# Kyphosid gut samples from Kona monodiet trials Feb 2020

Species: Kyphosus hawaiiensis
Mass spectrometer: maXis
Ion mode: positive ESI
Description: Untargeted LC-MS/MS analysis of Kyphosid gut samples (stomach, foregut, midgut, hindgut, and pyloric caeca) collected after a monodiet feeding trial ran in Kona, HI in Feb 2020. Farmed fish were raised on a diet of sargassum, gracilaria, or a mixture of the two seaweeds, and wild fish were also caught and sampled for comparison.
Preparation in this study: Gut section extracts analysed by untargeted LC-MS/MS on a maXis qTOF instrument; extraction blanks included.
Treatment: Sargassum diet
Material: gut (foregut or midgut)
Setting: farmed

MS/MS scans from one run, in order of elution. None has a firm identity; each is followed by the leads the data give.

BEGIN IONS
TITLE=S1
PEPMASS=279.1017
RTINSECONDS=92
84.0441 275 C4H6NO+ loss of C6H13NO4S
102.0535 39
103.0535 68 C8H7+ loss of C2H12N2O5S
104.0517 137 C4H10NS+ loss of C6H9NO5
120.0800 999 C8H10N+ loss of C2H9NO5S
121.0815 31
133.0318 252 C5H9O2S+ loss of C5H10N2O3
168.0666 84 C8H10NO3+ loss of C2H9NO2S
END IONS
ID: Tentatively gamma-Glutamylmethionine, CSCCC(NC(=O)CCC(N)C(=O)O)C(=O)O (C10H18N2O5S, [M+H]+). Class: Carboxylic acids and derivatives. Confidence 0.54.
Possible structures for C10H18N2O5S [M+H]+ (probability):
  gamma-Glutamylmethionine, CSCCC(NC(=O)CCC(N)C(=O)O)C(=O)O (54%)
  not listed (46%)

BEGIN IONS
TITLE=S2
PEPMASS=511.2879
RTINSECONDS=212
83.0604 58 C4H7N2+
84.0433 68
86.0960 71 C5H12N+
101.0714 88 C4H9N2O+
110.0705 34
116.0734 36
129.0645 40
136.0751 54 C8H10NO+
180.1140 566 C9H14N3O+
181.0977 702 C9H13N2O2+
182.1038 57
182.1781 35
183.1505 843 C10H19N2O+
184.1531 71
187.1089 96 C8H15N2O3+
189.1223 151
198.1231 111 C9H16N3O2+
203.1063 41 C13H15O2+
208.1082 999 C10H14N3O2+
209.0934 797 C10H13N2O3+
210.0969 104
211.1445 327 C11H19N2O2+
212.1463 62
213.0879 41
278.1503 71 C14H20N3O3+
282.1450 43 C13H20N3O4+
286.1767 747 C13H24N3O4+
287.1792 120
306.1463 224
307.1444 29
383.2293 140 C18H31N4O5+ loss of C5H8N2O2
384.2368 66
391.2333 55 C20H31N4O4+ loss of C3H8N2O3
493.2765 310 C23H37N6O6+ loss of H2O
494.2845 78
511.2851 43 C23H39N6O7+ (precursor)
END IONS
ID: Ion C23H39N6O7+, likely [M+H]+ of C23H38N6O7; structure open. Class: Polypeptides. Confidence 0.89.
Possible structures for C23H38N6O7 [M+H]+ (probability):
  CC(C)CC(NC(=O)C1CCCN1C(=O)C1CCCN1C(=O)C(N)CCC(N)=O)C(=O)NCC(=O)O (in silico) (13%)
  CCC(C)C(NC(=O)C1CCCN1C(=O)C1CCCN1C(=O)C(N)CCC(N)=O)C(=O)NCC(=O)O (in silico) (7%)
  not listed (80%)

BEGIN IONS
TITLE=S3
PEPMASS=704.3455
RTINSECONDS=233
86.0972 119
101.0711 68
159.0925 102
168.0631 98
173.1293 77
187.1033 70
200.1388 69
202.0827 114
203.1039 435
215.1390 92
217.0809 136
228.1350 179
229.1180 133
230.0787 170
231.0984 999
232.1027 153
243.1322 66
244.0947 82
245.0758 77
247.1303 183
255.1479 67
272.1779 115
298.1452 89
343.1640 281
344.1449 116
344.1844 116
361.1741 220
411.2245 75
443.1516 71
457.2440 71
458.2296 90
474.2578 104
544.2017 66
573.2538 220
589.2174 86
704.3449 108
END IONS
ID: By mass alone: 101.0711 C4H9N2O+, 86.0972 C5H12N+. No confident formula. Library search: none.
